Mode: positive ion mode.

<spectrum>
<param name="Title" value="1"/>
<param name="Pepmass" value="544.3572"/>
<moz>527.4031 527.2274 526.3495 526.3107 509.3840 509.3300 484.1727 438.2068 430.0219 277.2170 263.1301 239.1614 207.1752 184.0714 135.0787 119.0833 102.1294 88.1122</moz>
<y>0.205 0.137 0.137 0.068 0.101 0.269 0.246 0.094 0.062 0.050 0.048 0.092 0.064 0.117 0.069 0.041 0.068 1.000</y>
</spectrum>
Neutral losses: H2O to 526.3495. Small ions: 88.1122 C5H14N+. Ranked ion formulas (unconfirmed): C27H50N3O8+ 0.24. Retention 0.9 min.

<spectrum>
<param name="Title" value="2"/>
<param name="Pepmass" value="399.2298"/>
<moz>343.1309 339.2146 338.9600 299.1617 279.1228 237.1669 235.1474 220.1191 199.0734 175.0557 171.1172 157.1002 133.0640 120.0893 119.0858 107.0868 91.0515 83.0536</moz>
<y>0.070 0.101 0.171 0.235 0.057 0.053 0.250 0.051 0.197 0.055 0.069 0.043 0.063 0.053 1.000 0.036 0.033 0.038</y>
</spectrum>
Small ions: 171.1172 C13H15+, 119.0858 C9H11+. Retention 1.0 min.

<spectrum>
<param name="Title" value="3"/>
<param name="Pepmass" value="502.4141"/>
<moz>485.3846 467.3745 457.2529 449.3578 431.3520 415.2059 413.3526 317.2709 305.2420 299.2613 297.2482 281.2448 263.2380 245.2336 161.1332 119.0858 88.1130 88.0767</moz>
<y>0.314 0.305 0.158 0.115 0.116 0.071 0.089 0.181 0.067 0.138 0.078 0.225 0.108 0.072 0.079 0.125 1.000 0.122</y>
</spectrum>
Small ions: 161.1332 C12H17+, 119.0858 C9H11+, 88.1130 C5H14N+, 88.0767 C4H10NO+. Retention 0.9 min.

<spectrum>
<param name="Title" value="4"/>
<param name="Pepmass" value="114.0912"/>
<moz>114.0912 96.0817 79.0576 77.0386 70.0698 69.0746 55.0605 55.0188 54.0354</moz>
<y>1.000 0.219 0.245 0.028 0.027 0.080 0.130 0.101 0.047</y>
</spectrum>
Tentative composition C6H12NO+. The call may need more than this one scan. Retention 0.1 min.

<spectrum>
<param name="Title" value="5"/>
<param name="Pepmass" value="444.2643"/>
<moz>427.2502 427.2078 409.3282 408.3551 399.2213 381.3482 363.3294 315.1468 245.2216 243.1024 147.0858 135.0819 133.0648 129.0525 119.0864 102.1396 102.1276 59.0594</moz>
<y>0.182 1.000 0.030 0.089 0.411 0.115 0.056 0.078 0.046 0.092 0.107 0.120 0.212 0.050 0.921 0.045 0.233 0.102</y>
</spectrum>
Small ions: 119.0864 C9H11+, 102.1276 C6H16N+, 59.0594 C2H7N2+. Retention 1.0 min.

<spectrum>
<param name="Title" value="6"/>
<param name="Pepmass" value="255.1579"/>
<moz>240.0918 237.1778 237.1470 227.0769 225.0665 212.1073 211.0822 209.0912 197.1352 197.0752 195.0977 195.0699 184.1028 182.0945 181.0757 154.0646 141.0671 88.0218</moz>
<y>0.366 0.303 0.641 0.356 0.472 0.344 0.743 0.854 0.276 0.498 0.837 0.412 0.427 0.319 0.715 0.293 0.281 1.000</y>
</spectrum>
Tentative composition C14H23O4+. Retention 0.5 min.

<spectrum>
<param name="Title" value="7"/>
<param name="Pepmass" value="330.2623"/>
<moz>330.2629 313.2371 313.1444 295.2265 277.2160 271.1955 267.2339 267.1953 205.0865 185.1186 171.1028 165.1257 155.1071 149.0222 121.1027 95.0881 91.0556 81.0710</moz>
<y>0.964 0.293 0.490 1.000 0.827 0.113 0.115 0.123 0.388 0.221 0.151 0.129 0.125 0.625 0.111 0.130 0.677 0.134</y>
<ion>"C18H36NO4+ precursor" "C18H33O4+ (loss of NH3)" "" "C18H31O3+ (loss of H2O + NH3)" "C18H29O2+ (loss of 2 H2O + NH3)" "" "C17H31O2+ (loss of CH5NO2)" "C16H27O3+ (loss of C2H9NO)" "" "C10H17O3+ (loss of C8H19NO)" "C9H15O3+ (loss of C9H21NO)" "" "C9H15O2+ (loss of C9H21NO2)" "" "" "" "" "C6H9+"</ion>
</spectrum>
C18H36NO4+; most likely C18H32O4 as [M+NH4]+. No structure assigned. This scan alone may not settle the call. Retention 0.5 min.

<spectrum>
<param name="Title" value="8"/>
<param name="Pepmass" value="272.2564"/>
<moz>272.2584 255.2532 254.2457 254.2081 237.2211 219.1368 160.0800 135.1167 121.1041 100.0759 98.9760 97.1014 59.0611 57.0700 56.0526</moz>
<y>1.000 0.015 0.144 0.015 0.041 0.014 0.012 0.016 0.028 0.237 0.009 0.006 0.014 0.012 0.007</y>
<ion>"C16H34NO2+ precursor" "" "" "" "C16H29O+ (loss of H2O + NH3)" "" "" "C10H15+ (loss of C6H19NO2)" "" "C5H10NO+ (loss of C11H24O)" "" "" "" "C4H9+" ""</ion>
</spectrum>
Tentative composition C16H34NO2+. Retention 1.0 min.

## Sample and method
Organism: Homo sapiens
Study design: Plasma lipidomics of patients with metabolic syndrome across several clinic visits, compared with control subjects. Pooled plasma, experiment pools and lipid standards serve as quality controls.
Material: plasma
Time: visit 4
Clinical group: metabolic syndrome
Project: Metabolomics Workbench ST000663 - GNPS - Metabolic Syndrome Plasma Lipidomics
